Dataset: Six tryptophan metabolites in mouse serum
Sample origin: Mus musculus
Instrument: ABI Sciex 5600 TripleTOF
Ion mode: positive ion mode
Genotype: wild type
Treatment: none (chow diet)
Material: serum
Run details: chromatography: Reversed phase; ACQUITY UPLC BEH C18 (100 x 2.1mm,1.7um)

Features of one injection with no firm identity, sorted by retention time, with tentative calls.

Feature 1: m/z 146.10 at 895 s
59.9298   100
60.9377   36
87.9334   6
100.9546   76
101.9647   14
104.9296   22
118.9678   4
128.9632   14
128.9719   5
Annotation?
Reads as inorganic or metal-containing ion.

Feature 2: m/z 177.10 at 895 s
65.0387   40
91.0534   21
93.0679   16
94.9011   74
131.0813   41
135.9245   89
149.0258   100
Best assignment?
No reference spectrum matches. No confident formula. Fragments with one fitting formula: 65.0387 C5H5+.

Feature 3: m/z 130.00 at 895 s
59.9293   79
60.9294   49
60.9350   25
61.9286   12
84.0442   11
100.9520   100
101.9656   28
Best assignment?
Reads as inorganic or metal-containing ion.

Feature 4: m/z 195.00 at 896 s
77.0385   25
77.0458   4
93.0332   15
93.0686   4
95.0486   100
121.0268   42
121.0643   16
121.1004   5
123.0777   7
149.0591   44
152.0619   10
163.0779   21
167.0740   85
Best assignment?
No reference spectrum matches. No confident formula.

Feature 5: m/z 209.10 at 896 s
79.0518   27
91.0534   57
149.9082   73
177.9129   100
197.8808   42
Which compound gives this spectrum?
Reads as inorganic or metal-containing ion. This scan alone may not settle the call.

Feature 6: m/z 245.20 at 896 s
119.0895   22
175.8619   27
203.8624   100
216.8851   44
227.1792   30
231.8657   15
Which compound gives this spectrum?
Reads as inorganic or metal-containing ion.

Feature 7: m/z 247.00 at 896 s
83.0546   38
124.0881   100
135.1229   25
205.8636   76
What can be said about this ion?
Reads as inorganic or metal-containing ion. This scan alone may not settle the call.

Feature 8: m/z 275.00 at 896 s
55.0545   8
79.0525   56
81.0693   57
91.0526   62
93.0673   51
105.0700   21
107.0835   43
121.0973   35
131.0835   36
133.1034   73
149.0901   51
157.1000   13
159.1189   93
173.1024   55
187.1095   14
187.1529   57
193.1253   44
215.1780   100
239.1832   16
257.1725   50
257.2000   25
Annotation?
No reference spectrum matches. No confident formula. Fragments with one fitting formula: 55.0545 C4H7+.

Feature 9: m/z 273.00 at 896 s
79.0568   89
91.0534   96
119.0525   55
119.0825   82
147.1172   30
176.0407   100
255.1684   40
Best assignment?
Reads as inorganic or metal-containing ion. This scan alone may not settle the call.

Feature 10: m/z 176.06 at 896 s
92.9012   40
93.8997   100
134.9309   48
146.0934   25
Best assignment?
Reads as inorganic or metal-containing ion. This scan alone may not settle the call.

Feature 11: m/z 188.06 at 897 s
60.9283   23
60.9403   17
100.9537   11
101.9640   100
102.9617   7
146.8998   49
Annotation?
Reads as inorganic or metal-containing ion.

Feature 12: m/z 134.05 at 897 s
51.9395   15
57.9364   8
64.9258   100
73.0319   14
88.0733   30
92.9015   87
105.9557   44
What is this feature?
Reads as inorganic or metal-containing ion.

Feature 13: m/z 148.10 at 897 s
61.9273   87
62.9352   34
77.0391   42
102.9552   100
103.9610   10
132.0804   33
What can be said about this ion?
Reads as inorganic or metal-containing ion.

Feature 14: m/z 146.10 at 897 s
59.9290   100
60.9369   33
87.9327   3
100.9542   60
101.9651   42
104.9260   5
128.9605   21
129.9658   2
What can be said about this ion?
Reads as inorganic or metal-containing ion.

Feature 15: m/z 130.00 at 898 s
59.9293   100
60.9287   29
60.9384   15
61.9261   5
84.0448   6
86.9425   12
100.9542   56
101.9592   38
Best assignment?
Reads as inorganic or metal-containing ion.

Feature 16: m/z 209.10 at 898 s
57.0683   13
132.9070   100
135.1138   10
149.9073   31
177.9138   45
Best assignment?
Reads as inorganic or metal-containing ion. This scan alone may not settle the call.

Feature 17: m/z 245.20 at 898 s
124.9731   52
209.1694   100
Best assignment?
Reads as inorganic or metal-containing ion. This scan alone may not settle the call.

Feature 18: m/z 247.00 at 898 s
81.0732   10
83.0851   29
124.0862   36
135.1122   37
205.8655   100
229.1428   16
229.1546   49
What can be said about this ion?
Reads as inorganic or metal-containing ion. This scan alone may not settle the call.

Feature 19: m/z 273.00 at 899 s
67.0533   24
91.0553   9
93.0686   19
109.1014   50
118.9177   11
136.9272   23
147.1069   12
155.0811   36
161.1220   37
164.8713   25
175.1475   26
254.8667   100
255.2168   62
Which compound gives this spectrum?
Reads as inorganic or metal-containing ion. This scan alone may not settle the call.
